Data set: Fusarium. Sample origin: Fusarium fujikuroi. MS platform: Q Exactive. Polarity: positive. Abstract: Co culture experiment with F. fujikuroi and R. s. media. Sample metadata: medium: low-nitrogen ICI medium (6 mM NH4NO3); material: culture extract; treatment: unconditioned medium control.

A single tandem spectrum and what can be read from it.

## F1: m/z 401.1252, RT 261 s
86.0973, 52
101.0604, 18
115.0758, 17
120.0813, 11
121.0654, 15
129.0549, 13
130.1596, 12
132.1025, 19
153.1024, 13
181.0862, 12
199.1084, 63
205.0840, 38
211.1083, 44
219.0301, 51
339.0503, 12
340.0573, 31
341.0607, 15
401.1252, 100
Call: Fragments with one fitting formula: 130.1596 C8H20N+, 121.0654 C8H9O+, 120.0813 C8H10N+, 101.0604 C5H9O2+, 86.0973 C5H12N+.
